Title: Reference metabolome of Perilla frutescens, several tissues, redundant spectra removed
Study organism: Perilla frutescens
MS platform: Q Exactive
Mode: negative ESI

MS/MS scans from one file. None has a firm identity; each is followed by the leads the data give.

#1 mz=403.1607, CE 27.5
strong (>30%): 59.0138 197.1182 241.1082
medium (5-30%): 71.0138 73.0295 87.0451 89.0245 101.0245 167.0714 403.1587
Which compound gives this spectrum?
[M-H]- of C18H28O10; a weak lead is CC(=CC=CCC(C)C(O)CC(=O)O)C(=O)OC1OC(CO)C(O)C(O)C1O or something close to it. Confidence 0.50.
Peak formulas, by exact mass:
  59.0138 C2H3O2-
  71.0138 C3H3O2-
  73.0295 C3H5O2-
  87.0451 C4H7O2-
  89.0245 C3H5O3-
  101.0245 C4H5O3-
  167.0714 C9H11O3-
  197.1182 C11H17O3-
  241.1082 C12H17O5-
  403.1587 C18H27O10- (precursor)

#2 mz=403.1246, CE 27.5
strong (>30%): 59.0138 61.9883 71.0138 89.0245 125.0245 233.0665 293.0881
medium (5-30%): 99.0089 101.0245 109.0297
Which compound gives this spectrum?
Ion formula C17H23O11-; adduct and structure open. Likely class: Organooxygen compounds. Confidence 1.00.
Peak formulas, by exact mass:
  59.0138 C2H3O2-
  71.0138 C3H3O2-
  89.0245 C3H5O3-
  99.0089 C4H3O3-
  101.0245 C4H5O3-
  109.0297 C6H5O2-
  125.0245 C6H5O3-
  233.0665 C9H13O7-
  293.0881 C11H17O9-

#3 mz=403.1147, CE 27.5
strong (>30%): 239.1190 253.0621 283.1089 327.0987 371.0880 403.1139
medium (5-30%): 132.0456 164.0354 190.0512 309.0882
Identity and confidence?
C19H19N2O8-; most likely C19H20N2O8 as [M-H]-. No structure assigned. Confidence 0.92.
Peak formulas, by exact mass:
  132.0456 C8H6NO-
  164.0354 C8H6NO3-
  190.0512 C10H8NO3-
  239.1190 C15H15N2O-
  253.0621 C14H9N2O3-
  283.1089 C16H15N2O3-
  309.0882 C17H13N2O4-
  327.0987 C17H15N2O5-
  403.1139 C19H19N2O8- (precursor)

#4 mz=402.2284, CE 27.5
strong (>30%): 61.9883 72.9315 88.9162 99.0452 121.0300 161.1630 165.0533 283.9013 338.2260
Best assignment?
Best ion formula, uncertain: C23H32NO5-.

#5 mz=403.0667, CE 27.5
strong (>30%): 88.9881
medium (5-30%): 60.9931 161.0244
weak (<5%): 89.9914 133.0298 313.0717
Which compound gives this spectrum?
C19H15O10-; most likely C19H16O10 as [M-H]-. No structure assigned. Confidence 0.75.
Peak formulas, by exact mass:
  60.9931 CHO3-
  88.9881 C2HO4-
  133.0298 C8H5O2-
  161.0244 C9H5O3-

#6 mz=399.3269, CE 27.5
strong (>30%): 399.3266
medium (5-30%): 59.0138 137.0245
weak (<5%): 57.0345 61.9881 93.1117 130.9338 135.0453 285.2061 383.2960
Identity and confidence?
C27H43O2-; most likely C27H44O2 as [M-H]-. No structure assigned.

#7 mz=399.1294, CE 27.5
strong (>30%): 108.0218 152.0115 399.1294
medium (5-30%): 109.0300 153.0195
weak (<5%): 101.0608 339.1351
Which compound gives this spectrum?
[M-H]- of C18H24O10; a weak lead is CC(C)CC(=O)OCC1OC(Oc2cc(C(=O)O)ccc2O)C(O)C(O)C1O or something close to it. Confidence 0.51.
Candidates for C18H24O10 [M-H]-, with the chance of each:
  CC(C)CC(=O)OCC1OC(Oc2cc(C(=O)O)ccc2O)C(O)C(O)C1O 0.21
  not listed 0.79
Peak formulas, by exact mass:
  108.0218 C6H4O2-•
  109.0300 C6H5O2-
  152.0115 C7H4O4-•
  153.0195 C7H5O4-
  399.1294 C18H23O10- (precursor)

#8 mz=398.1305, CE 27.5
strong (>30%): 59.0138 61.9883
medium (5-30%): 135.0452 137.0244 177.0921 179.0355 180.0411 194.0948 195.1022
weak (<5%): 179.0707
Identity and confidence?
Fragments with one fitting formula: 137.0244 C7H5O3-, 59.0138 C2H3O2-.

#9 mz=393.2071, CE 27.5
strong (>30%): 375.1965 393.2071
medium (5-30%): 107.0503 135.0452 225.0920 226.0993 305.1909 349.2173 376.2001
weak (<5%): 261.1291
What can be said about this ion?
[M-H]- of C25H30O4; best candidate, uncertain: CC(C)=CCCC(C)=CCc1c(O)cc(CCc2ccccc2)c(C(=O)O)c1O. Likely class: Stilbenes. Confidence 0.58.
Candidates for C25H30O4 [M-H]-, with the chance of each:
  CC(C)=CCCC(C)=CCc1c(O)cc(CCc2ccccc2)c(C(=O)O)c1O 0.58
  not listed 0.42
Peak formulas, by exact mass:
  107.0503 C7H7O-
  135.0452 C8H7O2-
  225.0920 C15H13O2-
  261.1291 C19H17O-
  305.1909 C22H25O-
  349.2173 C24H29O2-
  375.1965 C25H27O3-
  393.2071 C25H29O4- (precursor)

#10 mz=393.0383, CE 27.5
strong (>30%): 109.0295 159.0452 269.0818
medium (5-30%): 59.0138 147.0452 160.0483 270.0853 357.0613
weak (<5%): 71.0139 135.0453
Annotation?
Likely O=C1OC(c2ccc(O)c(O)c2)C2C(=O)OC(c3ccc(O)c(O)c3)C12 or a close isomer (C18H14O8, [M+Cl]-). Likely class: Lignan lactones. Confidence 0.76.
Candidates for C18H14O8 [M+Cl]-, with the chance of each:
  O=C1OC(c2ccc(O)c(O)c2)C2C(=O)OC(c3ccc(O)c(O)c3)C12 0.44
  Phellinsin A, O=C1OC(c2ccc(O)c(O)c2)C(C(=O)O)C1=Cc1ccc(O)c(O)c1 0.06
  O=C(O)C=Cc1ccc(O)c(O)c1C(=Cc1ccc(O)c(O)c1)C(=O)O 0.06
  not listed 0.44
Peak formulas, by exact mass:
  59.0138 C2H3O2-
  109.0295 C6H5O2-
  147.0452 C9H7O2-
  159.0452 C10H7O2-
  269.0818 C16H13O4-

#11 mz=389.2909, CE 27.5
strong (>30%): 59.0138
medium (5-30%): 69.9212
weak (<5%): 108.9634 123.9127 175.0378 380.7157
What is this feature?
Best ion formula, uncertain: C21H41O6-. Confidence 0.89.
Peak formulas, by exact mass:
  59.0138 C2H3O2-

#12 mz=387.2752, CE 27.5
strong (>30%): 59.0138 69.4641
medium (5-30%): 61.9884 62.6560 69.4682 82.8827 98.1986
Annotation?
C21H39O6-; most likely C21H40O6 as [M-H]-. No structure assigned. Confidence 0.75.
Peak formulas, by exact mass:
  59.0138 C2H3O2-

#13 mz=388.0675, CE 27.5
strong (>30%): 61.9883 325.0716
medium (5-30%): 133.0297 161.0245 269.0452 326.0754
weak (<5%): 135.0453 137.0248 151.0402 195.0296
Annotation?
Unknown.

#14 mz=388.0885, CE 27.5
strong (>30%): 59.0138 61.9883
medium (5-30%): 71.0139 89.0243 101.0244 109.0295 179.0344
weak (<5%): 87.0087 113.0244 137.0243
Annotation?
Best ion formula, uncertain: C15H18NO11-. Confidence 0.59.
Peak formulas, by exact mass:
  59.0138 C2H3O2-
  71.0139 C3H3O2-
  87.0087 C3H3O3-
  89.0243 C3H5O3-
  101.0244 C4H5O3-
  109.0295 C6H5O2-
  113.0244 C5H5O3-
  137.0243 C7H5O3-

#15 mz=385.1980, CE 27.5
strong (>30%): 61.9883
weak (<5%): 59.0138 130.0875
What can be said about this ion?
Best ion formula, uncertain: C18H29N2O7-. Confidence 0.53.

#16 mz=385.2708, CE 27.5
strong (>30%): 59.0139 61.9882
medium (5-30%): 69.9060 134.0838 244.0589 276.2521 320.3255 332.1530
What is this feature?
Best ion formula, uncertain: C20H37N2O5-. Confidence 0.74.
Peak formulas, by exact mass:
  59.0139 C2H3O2-

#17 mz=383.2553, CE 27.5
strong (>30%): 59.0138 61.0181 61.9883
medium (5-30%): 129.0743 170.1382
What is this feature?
Best ion formula, uncertain: C20H35N2O5-. Confidence 0.88.
Peak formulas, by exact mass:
  59.0138 C2H3O2-

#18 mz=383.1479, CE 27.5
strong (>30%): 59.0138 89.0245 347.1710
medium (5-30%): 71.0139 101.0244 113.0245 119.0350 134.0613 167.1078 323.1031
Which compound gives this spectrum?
C16H28ClO8-; most likely C16H28O8 as [M+Cl]-. No structure assigned. Confidence 0.87.
Peak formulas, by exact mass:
  59.0138 C2H3O2-
  71.0139 C3H3O2-
  89.0245 C3H5O3-
  101.0244 C4H5O3-
  113.0245 C5H5O3-
  119.0350 C4H7O4-
  167.1078 C10H15O2-
  347.1710 C16H27O8-

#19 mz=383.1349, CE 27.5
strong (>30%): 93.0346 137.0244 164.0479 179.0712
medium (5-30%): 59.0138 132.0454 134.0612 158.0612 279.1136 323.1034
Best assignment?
C18H23O9-; most likely C18H24O9 as [M-H]-. No structure assigned. Confidence 0.77.
Peak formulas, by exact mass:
  59.0138 C2H3O2-
  93.0346 C6H5O-
  137.0244 C7H5O3-
  164.0479 C9H8O3-•
  179.0712 C10H11O3-

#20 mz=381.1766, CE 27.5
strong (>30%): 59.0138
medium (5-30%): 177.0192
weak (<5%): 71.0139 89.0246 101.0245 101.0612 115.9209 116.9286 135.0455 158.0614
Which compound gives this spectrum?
C16H29O10-; most likely C14H26O8 as [M+CH3COO]-. No structure assigned. Confidence 0.70.
Peak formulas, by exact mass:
  59.0138 C2H3O2-
  71.0139 C3H3O2-
  177.0192 C9H5O4-

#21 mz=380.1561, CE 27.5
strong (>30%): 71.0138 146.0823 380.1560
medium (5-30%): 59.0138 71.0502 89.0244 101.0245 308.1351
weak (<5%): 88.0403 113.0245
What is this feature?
Likely CC(C)(COC1OC(CO)C(O)C(O)C1O)C(O)C(=O)NCCC(=O)O or a close isomer (C15H27NO10, [M-H]-). Likely class: Fatty Acyls. Confidence 0.71.
Candidates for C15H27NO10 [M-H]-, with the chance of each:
  CC(C)(COC1OC(CO)C(O)C(O)C1O)C(O)C(=O)NCCC(=O)O 0.71
  not listed 0.29
Peak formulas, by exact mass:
  59.0138 C2H3O2-
  71.0138 C3H3O2-
  71.0502 C4H7O-
  88.0403 C3H6NO2-
  89.0244 C3H5O3-
  101.0245 C4H5O3-
  113.0245 C5H5O3-
  146.0823 C6H12NO3-
  308.1351 C12H22NO8-
  380.1560 C15H26NO10- (precursor)

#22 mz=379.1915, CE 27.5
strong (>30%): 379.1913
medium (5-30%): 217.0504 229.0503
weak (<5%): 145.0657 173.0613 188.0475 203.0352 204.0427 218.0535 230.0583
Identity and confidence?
Best ion formula, uncertain: C24H27O4-. Confidence 0.79.
Peak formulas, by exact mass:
  145.0657 C10H9O-
  173.0613 C11H9O2-
  203.0352 C11H7O4-
  217.0504 C12H9O4-
  229.0503 C13H9O4-
  379.1913 C24H27O4- (precursor)

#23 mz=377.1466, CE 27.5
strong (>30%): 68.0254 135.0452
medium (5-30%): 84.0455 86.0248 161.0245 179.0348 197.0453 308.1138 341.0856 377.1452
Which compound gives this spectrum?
Ranked ion formulas (unconfirmed): C17H21N4O6- 0.41. Fragments with one fitting formula: 86.0248 C3H4NO2-, 84.0455 C4H6NO-, 68.0254 C2H2N3-.

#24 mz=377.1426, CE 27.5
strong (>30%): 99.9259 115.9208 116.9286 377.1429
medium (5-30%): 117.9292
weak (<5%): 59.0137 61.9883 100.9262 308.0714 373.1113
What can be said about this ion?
Reads as iron adduct ion (FeC16H32NO3Cl-). Confidence 0.59.

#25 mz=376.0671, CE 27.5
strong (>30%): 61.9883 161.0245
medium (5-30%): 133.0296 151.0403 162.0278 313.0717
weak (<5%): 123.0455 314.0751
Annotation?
Ranked ion formulas (unconfirmed): C17H14NO9- 0.78. Under C17H14NO9-: fragment formulas: 161.0245 C9H5O3-, 151.0403 C8H7O3-, 133.0296 C8H5O2-.

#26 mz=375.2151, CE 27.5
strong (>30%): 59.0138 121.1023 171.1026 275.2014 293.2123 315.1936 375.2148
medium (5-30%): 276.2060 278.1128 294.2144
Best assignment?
Mass differences fit C2H4O2 to 315.1936. Fragments with one fitting formula: 171.1026 C9H15O3-, 121.1023 C9H13-, 59.0138 C2H3O2-.

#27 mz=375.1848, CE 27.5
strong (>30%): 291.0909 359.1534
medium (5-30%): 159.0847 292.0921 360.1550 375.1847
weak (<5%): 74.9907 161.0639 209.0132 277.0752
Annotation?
Ranked ion formulas (unconfirmed): C20H28N2O3P- 0.35; C21H28ClN2O2- 0.11.

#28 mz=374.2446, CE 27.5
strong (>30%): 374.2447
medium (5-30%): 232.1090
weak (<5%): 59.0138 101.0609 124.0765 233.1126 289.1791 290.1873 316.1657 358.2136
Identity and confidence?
C21H32N3O3-; most likely C21H33N3O3 as [M-H]-. No structure assigned. Likely class: Benzene and substituted derivatives. Confidence 0.80.
Candidates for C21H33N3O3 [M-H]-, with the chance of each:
  CC(C)(C)C(=O)Nc1cc(NC(=O)C(C)(C)C)cc(NC(=O)C(C)(C)C)c1 0.47
  CC(C)(C)C(=O)Nc1ccc(NC(=O)C(C)(C)C)c(NC(=O)C(C)(C)C)c1 0.04
  N-[3,5-bis(2-methylbutanoylamino)phenyl]-2-methylbutanamide, CCC(C)C(=O)Nc1cc(NC(=O)C(C)CC)cc(NC(=O)C(C)CC)c1 0.04
  not listed 0.45
Peak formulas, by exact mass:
  59.0138 C2H3O2-
  101.0609 C5H9O2-
  124.0765 C7H10NO-
  232.1090 C12H14N3O2-
  290.1873 C16H24N3O2-
  358.2136 C20H28N3O3-
  374.2447 C21H32N3O3- (precursor)

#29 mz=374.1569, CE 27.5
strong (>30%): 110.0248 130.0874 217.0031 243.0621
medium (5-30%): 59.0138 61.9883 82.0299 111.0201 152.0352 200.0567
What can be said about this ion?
Best ion formula, uncertain: C15H24N3O8-. Confidence 0.51.
Peak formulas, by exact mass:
  59.0138 C2H3O2-
  82.0299 C4H4NO-
  110.0248 C5H4NO2-
  111.0201 C4H3N2O2-
  130.0874 C6H12NO2-
  152.0352 C7H6NO3-
  200.0567 C8H10NO5-
  243.0621 C9H11N2O6-

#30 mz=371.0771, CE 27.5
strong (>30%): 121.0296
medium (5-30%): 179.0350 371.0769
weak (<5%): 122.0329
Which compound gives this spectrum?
C19H15O8-; most likely C19H16O8 as [M-H]-. No structure assigned. Confidence 0.85.
Peak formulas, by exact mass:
  121.0296 C7H5O2-
  179.0350 C9H7O4-
  371.0769 C19H15O8- (precursor)

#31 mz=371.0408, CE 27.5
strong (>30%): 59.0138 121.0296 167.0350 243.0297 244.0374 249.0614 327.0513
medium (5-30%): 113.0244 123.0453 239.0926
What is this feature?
C18H11O9-; most likely C18H12O9 as [M-H]-. No structure assigned. Confidence 0.85.
Candidates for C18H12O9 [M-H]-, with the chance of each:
  Norstictic Acid, Cc1cc(O)c(C=O)c2c1C(=O)Oc1c(C)c(O)c3c(c1O2)C(O)OC3=O 0.42
  O=C(O)C(=C1OC(=O)C(c2cc(O)c(O)c(O)c2)=C1O)c1ccc(O)cc1 0.08
  Cordycepsidone B, Cc1cc(O)c(C(=O)O)c2c1C(=O)Oc1c(C)c3c(c(O)c1O2)C(=O)OC3 0.06
  not listed 0.44
Peak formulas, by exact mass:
  59.0138 C2H3O2-
  121.0296 C7H5O2-
  243.0297 C13H7O5-
  244.0374 C13H8O5-•
  327.0513 C17H11O7-

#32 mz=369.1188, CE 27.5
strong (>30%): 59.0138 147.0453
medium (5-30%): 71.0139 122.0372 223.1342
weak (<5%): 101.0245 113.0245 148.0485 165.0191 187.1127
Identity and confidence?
[M+CH3COO]- of C15H18O7; a weak lead is 1-O-trans-cinnamoyl-beta-D-glucopyranose, O=C(C=Cc1ccccc1)OC1OC(CO)C(O)C(O)C1O or something close to it. Confidence 0.60.
Candidates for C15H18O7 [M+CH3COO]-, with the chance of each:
  1-O-trans-cinnamoyl-beta-D-glucopyranose, O=C(C=Cc1ccccc1)OC1OC(CO)C(O)C(O)C1O 0.60
  2-O-Cinnamoyl-glucopyranose, O=C(C=Cc1ccccc1)OC1C(O)OC(CO)C(O)C1O 0.12
  t-Cinnamoyl glucose, O=C(C=Cc1ccccc1)OCC1OC(O)C(O)C(O)C1O 0.05
  not listed 0.23
Peak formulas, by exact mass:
  59.0138 C2H3O2-
  71.0139 C3H3O2-
  113.0245 C5H5O3-
  147.0453 C9H7O2-
  223.1342 C13H19O3-

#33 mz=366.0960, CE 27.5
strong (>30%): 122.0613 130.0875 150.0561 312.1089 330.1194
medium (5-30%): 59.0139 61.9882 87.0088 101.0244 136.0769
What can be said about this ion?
Best ion formula, uncertain: C14H21ClNO8-. Confidence 0.78.
Peak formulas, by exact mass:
  59.0139 C2H3O2-
  87.0088 C3H3O3-
  101.0244 C4H5O3-
  122.0613 C7H8NO-
  130.0875 C6H12NO2-
  136.0769 C8H10NO-
  150.0561 C8H8NO2-
  312.1089 C14H18NO7-
  330.1194 C14H20NO8-

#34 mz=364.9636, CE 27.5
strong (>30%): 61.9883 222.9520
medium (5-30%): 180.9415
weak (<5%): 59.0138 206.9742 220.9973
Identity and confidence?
Ranked ion formulas (unconfirmed): C11H14BrN2O3S2- 0.08.
